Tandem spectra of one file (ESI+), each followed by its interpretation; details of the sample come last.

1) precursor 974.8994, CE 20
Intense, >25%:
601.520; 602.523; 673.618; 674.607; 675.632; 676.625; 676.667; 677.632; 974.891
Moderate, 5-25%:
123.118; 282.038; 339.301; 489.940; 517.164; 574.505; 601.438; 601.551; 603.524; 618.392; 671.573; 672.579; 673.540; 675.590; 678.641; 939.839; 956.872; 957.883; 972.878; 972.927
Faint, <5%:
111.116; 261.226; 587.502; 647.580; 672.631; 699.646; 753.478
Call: Ion formula C62H118NO6+; adduct and structure open. Class: Glycerolipids. The selected precursor is its M+2 isotope peak. Confidence 0.94. Eluted at 10.7 min.

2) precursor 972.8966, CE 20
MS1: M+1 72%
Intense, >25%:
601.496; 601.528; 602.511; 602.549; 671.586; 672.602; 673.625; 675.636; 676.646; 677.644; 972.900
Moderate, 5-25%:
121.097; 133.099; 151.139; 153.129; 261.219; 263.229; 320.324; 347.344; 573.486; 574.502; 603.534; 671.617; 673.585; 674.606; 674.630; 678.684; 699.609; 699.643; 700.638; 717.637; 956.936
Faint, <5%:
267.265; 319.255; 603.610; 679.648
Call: Main product ions: 677.644 C44H85O4+, 602.549 C39H72NO3+. Ion formula C62H118NO6+; adduct and structure open. Class: Glycerolipids. Confidence 0.93. Eluted at 10.7 min.

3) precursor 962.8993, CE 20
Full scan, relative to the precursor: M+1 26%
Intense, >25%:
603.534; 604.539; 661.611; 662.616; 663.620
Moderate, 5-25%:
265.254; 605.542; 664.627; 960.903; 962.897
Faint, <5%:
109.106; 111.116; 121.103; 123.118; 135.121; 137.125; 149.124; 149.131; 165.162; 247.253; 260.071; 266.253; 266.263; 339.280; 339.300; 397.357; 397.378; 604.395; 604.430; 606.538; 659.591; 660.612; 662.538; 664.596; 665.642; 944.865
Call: Ion formula C61H118NO6+; adduct and structure open. The selected precursor is its M+2 isotope peak. Eluted at 10.7 min.

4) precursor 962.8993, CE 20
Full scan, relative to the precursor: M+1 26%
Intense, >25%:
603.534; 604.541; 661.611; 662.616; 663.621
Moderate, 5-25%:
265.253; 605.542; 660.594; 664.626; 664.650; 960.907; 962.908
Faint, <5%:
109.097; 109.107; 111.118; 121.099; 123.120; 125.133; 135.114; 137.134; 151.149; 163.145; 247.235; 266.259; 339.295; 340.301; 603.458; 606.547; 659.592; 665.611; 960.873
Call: Ion formula C61H118NO6+; adduct and structure open. Class: Glycerolipids. The selected precursor is its M+2 isotope peak. Confidence 0.97. Eluted at 10.7 min.

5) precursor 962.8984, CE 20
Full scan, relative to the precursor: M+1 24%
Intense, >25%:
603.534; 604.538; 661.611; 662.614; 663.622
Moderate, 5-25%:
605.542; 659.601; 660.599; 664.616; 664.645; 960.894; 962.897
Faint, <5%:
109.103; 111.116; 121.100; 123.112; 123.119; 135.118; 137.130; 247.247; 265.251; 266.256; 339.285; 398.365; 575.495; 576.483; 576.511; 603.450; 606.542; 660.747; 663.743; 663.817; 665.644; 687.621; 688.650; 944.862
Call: Ion formula C61H118NO6+; adduct and structure open. The selected precursor is its M+2 isotope peak. Eluted at 10.7 min.

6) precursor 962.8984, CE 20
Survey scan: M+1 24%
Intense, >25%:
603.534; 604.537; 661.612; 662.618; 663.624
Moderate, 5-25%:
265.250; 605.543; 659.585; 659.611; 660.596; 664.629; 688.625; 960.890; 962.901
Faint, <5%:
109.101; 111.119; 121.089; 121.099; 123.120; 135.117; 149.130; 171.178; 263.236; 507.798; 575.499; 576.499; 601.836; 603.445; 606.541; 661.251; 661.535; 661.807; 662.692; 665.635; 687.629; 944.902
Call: Best ion formula, uncertain: C61H118NO6+. Eluted at 10.7 min.

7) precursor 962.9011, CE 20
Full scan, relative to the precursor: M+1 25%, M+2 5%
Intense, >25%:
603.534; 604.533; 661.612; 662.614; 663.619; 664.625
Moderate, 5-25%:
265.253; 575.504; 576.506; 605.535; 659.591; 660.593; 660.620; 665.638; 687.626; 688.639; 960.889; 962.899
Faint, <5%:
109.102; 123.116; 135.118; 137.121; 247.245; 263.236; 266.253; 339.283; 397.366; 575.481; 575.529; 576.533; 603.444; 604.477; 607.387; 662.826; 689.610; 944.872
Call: Ion formula C61H118NO6+; adduct and structure open. Class: Glycerolipids. The selected precursor is its M+2 isotope peak. Confidence 0.97. Eluted at 10.7 min.

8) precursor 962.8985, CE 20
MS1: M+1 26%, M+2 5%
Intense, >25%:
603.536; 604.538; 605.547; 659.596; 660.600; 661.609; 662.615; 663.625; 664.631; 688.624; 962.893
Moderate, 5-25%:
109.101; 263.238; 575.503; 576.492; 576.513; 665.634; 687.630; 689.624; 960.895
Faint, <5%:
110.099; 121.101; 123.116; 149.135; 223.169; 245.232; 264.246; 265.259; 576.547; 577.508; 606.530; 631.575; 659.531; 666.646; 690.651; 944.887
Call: Ion formula C61H118NO6+; adduct and structure open. Class: Glycerolipids. The selected precursor is its M+2 isotope peak. Confidence 0.97. Eluted at 10.8 min.

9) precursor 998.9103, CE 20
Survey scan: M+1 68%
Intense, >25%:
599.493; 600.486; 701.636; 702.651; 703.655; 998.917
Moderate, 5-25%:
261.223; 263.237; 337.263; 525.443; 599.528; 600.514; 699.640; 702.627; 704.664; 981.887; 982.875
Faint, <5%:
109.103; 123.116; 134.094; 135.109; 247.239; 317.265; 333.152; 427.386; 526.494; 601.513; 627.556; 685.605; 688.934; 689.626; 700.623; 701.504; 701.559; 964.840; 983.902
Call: Fragments: 982.875 C63H116NO6+, 981.887 C64H117O6+, 263.237 C18H31O+, 261.223 C18H29O+. Ion formula C64H120NO6+; adduct and structure open. Class: Glycerolipids. Confidence 0.99. Eluted at 10.8 min.

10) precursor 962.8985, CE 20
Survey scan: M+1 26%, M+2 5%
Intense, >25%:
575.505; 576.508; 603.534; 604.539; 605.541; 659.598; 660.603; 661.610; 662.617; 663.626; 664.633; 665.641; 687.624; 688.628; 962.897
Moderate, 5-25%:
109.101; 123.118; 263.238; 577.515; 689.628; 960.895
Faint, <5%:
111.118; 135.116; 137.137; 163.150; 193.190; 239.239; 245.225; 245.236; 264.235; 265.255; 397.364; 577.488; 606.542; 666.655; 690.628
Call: Ion formula C61H118NO6+; adduct and structure open. Class: Glycerolipids. The selected precursor is its M+2 isotope peak. Confidence 0.98. Eluted at 10.8 min.

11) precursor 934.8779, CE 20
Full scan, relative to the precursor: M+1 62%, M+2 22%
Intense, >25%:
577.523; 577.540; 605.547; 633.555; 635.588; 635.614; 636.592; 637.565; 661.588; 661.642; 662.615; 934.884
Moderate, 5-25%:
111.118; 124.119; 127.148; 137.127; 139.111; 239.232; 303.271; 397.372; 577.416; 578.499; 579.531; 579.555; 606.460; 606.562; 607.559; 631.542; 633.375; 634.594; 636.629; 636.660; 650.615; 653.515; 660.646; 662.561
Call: Ion formula C59H116NO6+; adduct and structure open. This scan alone may not settle the call. Eluted at 10.8 min.

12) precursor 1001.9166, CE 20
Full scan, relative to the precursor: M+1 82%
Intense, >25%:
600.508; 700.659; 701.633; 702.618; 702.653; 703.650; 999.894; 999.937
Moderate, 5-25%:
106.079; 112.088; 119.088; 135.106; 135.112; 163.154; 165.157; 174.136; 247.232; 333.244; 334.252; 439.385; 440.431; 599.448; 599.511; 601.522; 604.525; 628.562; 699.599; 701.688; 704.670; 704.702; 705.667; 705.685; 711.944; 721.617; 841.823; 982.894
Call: Best ion formula, uncertain: C63H121N2O6+. This ion alone may not settle the call. Confidence 0.89. Eluted at 10.8 min.

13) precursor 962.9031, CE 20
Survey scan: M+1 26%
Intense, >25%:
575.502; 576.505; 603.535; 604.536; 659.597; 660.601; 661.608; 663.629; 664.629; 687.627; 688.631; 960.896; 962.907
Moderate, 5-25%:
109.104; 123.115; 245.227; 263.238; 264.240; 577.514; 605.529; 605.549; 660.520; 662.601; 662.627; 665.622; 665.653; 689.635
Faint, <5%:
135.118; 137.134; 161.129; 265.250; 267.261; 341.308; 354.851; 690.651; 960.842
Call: Ion formula C61H118NO6+; adduct and structure open. The selected precursor is its M+2 isotope peak. Eluted at 10.8 min.

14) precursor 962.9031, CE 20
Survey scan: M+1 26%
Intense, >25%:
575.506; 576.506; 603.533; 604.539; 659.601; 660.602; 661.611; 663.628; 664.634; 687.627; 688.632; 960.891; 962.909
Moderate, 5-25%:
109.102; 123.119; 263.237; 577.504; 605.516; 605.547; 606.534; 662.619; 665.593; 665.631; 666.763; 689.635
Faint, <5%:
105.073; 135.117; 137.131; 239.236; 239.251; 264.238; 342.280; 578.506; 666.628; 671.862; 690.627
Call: Best ion formula, uncertain: C61H118NO6+. Eluted at 10.8 min.

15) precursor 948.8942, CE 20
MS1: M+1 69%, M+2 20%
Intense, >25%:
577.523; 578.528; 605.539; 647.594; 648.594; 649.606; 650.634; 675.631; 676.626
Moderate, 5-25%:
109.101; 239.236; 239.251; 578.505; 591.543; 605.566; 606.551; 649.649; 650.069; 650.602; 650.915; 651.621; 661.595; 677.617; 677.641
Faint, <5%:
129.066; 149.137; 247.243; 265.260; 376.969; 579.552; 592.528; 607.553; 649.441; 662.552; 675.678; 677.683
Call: Ion formula C60H118NO6+; adduct and structure open. This scan alone may not settle the call. Eluted at 10.9 min.

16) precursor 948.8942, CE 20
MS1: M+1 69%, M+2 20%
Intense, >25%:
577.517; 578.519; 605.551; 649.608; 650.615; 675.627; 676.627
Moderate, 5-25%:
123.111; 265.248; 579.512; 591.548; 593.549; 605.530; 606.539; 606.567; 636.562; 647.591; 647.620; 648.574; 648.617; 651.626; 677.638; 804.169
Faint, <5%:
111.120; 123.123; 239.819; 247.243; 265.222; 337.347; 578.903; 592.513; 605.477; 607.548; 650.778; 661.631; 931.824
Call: Ion formula C60H118NO6+; adduct and structure open. This scan alone may not settle the call. Eluted at 10.9 min.

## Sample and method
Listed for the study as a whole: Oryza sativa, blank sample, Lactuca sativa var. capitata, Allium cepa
Mass spectrometer: Waters Xevo G2 Q-Tof
This injection: cultivar: Masshokutou; organism: Glycine max; bio material: MAFF:JP27603
Study: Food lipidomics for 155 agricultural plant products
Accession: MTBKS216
